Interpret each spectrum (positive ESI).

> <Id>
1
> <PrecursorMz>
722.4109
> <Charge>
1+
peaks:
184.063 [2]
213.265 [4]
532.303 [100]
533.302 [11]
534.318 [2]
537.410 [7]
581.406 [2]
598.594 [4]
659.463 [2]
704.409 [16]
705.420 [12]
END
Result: [M+Na]+ of C42H57N3O6; best candidate, uncertain: Antioxidant TH-1790, Cc1cc(C(C)(C)C)c(O)c(C)c1Cn1c(=O)n(Cc2c(C)cc(C(C)(C)C)c(O)c2C)c(=O)n(Cc2c(C)cc(C(C)(C)C)c(O)c2C)c1=O. Likely class: Benzene and substituted derivatives. This scan alone may not settle the call. Confidence 0.53. Observed at 25.5 min.
Candidates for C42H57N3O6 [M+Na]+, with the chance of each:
  Antioxidant TH-1790, Cc1cc(C(C)(C)C)c(O)c(C)c1Cn1c(=O)n(Cc2c(C)cc(C(C)(C)C)c(O)c2C)c(=O)n(Cc2c(C)cc(C(C)(C)C)c(O)c2C)c1=O (53%)
  CCc1cc(Cn2c(=O)n(Cc3cc(CC)c(O)c(C(C)(C)C)c3)c(=O)n(Cc3cc(CC)c(O)c(C(C)(C)C)c3)c2=O)cc(C(C)(C)C)c1O (3%)
  CC(C)c1cc(Cn2c(=O)n(Cc3cc(C(C)C)c(O)c(C(C)C)c3)c(=O)n(Cc3cc(C(C)C)c(O)c(C(C)C)c3)c2=O)cc(C(C)C)c1O (3%)
  something else (41%)

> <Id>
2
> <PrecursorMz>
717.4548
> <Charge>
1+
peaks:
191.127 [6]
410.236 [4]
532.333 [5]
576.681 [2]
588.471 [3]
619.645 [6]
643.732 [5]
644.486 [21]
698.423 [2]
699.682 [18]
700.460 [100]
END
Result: Ion formula probably C42H61N4O6+. This scan alone may not settle the call. Observed at 25.6 min.

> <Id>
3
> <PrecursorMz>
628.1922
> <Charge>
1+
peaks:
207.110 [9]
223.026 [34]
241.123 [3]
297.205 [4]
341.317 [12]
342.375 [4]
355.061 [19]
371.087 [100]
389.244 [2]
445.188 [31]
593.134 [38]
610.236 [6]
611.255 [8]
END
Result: Candidate ion formulas, none certain: C30H34N3O10S+, score 0.09. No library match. Observed at 26.4 min.

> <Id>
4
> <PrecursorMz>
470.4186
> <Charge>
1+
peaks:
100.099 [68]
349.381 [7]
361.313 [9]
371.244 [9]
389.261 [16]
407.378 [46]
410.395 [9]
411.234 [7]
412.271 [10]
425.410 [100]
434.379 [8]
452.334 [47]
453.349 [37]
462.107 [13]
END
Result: Ion formula probably C28H56NO4+. Some main peaks are unassigned, so the spectrum may be mixed. Observed at 28.5 min.

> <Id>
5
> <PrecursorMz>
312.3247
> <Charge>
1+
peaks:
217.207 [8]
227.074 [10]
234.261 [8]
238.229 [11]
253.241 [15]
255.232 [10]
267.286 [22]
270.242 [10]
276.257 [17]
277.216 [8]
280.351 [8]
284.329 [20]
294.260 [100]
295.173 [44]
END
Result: Ion formula probably C20H42NO+. Some main peaks are unassigned, so the spectrum may be mixed. Observed at 28.6 min.

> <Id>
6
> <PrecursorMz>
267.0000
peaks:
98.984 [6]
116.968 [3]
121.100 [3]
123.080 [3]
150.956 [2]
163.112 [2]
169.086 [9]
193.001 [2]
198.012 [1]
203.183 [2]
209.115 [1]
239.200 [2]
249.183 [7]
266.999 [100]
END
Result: Neutral losses: C2H2O3 to 193.001. No formula scored well. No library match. Observed at 29.4 min.

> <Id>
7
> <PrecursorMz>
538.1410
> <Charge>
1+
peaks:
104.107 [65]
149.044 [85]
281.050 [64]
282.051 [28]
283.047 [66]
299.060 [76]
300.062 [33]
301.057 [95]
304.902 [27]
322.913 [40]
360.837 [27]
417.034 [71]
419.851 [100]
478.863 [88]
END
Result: Low-mass fragments fit 104.107 C5H14NO+. Commonly read as 104.107 (choline), though other structures fit. No formula scored well. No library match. Observed at 31.4 min.

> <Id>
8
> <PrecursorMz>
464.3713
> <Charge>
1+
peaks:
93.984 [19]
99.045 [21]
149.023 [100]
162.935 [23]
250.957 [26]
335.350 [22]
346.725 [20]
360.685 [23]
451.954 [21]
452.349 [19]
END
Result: Ion formula probably C28H50NO4+. Observed at 32.2 min.

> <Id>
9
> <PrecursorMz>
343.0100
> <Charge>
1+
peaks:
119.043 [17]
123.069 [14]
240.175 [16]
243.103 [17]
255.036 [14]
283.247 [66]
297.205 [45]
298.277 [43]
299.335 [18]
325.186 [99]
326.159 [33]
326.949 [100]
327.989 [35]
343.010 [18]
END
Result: Likely inorganic or metal-containing ion. This scan alone may not settle the call. Confidence 0.70. Observed at 32.5 min.

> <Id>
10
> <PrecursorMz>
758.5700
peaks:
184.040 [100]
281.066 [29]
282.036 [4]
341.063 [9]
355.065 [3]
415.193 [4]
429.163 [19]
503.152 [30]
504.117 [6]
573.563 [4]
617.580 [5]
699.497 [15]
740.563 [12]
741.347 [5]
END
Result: Neutral losses: H2O to 740.563, C3H9N to 699.497. No formula scored well. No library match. Observed at 33.2 min.

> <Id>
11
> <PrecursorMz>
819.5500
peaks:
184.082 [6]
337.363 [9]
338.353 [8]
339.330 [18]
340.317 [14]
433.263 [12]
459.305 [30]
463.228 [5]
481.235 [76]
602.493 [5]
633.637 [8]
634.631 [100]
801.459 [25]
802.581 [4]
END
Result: Ion formula probably C47H80O9P+. Observed at 35.1 min.

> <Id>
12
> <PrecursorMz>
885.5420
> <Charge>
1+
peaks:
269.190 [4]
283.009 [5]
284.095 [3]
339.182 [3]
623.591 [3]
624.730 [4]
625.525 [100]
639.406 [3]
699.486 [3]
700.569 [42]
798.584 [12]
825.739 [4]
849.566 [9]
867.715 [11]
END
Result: Ion formula probably C47H82O13P+. Observed at 38.8 min.

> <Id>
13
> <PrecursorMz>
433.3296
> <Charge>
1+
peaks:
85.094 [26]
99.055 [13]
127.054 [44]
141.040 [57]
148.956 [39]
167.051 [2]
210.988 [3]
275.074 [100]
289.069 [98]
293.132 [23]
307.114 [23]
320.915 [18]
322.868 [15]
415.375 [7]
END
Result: Low-mass fragments fit 127.054 C10H7+, 99.055 C4H7N2O+. No formula scored well. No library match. Observed at 38.8 min.

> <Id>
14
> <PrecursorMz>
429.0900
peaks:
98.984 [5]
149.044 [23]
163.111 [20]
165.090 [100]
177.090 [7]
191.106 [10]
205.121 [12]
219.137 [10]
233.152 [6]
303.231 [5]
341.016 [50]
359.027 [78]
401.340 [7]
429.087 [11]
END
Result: Likely siloxane background ion. Confidence 0.95. Observed at 39.5 min.

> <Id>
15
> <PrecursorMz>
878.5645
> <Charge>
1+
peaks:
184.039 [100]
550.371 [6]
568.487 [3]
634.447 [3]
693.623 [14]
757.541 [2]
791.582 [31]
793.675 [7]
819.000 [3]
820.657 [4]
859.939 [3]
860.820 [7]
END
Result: Tentatively the lipid PC 44:12 (C52H80NO8P, [M+H]+). Confidence 0.67. Observed at 41.3 min.
Fragment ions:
  m/z 184.039 C11H6NO2+

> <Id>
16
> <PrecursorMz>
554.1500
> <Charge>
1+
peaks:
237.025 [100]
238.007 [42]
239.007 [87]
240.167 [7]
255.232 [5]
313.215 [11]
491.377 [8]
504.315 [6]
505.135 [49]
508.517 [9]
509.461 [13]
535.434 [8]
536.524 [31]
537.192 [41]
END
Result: Candidate ion formulas, none certain: C28H25N3NaO8+, score 0.11. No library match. Observed at 42.2 min.

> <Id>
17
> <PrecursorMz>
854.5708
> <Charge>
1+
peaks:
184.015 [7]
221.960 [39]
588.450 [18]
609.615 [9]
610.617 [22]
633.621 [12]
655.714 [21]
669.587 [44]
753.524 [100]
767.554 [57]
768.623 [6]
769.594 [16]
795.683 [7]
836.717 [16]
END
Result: Ion formula probably C43H85NO13P+. Confidence 0.59. Observed at 42.2 min.
Fragment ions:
  m/z 184.015 C7H7NO3P+
  m/z 609.615 C40H81O3+
  m/z 753.524 C39H78O11P+ loss of C4H7NO2
  m/z 767.554 C43H77NO10+•

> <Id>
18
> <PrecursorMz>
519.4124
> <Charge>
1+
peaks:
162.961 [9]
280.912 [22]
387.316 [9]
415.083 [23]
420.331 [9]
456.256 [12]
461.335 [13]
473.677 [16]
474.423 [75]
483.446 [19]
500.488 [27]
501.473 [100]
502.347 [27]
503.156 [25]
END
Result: Ion formula probably C31H55N2O4+. This ion alone may not settle the call. Some main peaks are unassigned, so the spectrum may be mixed. Observed at 43.4 min.

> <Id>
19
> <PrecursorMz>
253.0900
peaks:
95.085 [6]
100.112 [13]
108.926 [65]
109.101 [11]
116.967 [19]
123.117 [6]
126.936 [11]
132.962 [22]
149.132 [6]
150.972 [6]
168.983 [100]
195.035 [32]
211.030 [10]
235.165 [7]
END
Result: Low-mass fragments fit 149.132 C11H17+, 123.117 C9H15+, 109.101 C8H13+, 95.085 C7H11+. No formula scored well. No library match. Observed at 46.0 min.

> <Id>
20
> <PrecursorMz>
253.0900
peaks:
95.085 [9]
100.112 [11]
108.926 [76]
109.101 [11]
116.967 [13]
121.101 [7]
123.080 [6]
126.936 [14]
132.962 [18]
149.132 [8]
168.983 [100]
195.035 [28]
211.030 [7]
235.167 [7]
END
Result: Low-mass fragments fit 149.132 C11H17+, 123.080 C8H11O+, 121.101 C9H13+, 109.101 C8H13+, 95.085 C7H11+. No formula scored well. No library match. Observed at 48.0 min.

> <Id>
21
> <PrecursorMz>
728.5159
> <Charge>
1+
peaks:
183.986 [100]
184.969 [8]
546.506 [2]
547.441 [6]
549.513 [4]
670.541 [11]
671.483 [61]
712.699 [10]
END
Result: Ion formula probably C38H76NNaO8P+. Observed at 48.8 min.

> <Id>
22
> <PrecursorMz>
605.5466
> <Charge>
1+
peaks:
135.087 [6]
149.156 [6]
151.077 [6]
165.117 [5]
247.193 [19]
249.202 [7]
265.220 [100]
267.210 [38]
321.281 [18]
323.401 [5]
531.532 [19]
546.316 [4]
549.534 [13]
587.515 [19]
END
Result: Ion formula C39H73O4+; adduct and structure open. This scan alone may not settle the call. Observed at 50.5 min.

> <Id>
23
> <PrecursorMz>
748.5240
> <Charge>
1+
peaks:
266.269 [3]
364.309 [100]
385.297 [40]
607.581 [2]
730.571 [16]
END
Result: Tentatively the lipid PE 38:5 (C43H76NO8P, [M+H-H2O]+). Confidence 0.56. Observed at 51.9 min.
Fragment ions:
  m/z 385.297 C25H39NO2+•

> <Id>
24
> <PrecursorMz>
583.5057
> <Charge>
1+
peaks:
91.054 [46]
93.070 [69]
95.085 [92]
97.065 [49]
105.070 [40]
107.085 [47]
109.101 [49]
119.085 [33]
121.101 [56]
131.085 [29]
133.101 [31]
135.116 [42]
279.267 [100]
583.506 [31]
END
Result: Ion formula probably C39H67O3+. Confidence 0.51. Observed at 52.4 min.
Fragment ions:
  m/z 91.054 C7H7+
  m/z 93.070 C7H9+
  m/z 95.085 C7H11+
  m/z 97.065 C6H9O+
  m/z 105.070 C8H9+
  m/z 107.085 C8H11+
  m/z 109.101 C8H13+
  m/z 119.085 C9H11+
  m/z 121.101 C9H13+
  m/z 131.085 C10H11+
  m/z 133.101 C10H13+
  m/z 135.116 C10H15+
  m/z 279.267 C19H35O+
  m/z 583.506 C39H67O3+ (precursor)

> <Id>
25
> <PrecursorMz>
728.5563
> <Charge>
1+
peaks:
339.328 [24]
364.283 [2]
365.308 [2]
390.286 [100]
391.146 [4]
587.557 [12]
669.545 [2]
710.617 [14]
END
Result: Ion formula probably C41H79NO7P+. Observed at 55.9 min.

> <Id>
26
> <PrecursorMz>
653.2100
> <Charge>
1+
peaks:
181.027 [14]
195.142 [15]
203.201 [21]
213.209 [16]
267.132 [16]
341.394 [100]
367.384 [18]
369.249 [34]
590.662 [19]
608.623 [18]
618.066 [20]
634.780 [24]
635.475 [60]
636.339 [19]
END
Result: No formula scored well. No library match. Observed at 56.2 min.

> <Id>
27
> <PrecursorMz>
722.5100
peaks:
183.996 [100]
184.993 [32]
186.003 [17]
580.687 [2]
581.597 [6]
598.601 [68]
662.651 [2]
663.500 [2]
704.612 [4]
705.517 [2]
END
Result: Ion formula C41H73NO7P+; adduct and structure open. This scan alone may not settle the call. Observed at 57.1 min.

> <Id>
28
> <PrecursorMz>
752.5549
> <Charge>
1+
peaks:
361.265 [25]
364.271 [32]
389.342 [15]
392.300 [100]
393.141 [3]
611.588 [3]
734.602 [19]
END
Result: Ion formula probably C43H79NO7P+. Observed at 57.8 min.

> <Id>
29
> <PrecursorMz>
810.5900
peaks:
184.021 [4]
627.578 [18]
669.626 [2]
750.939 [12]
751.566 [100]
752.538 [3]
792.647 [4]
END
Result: Ion formula probably C44H86NNaO8P+. This ion alone may not settle the call. Observed at 59.1 min.

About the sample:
Organism or sample type: Mus musculus
Instrument: LTQ Orbitrap Velos
Method: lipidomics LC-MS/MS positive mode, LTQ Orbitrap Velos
Material: lung
Time: 7 days
Project: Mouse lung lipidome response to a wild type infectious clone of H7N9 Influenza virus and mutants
Tags: omics, lipidomics, H7N9
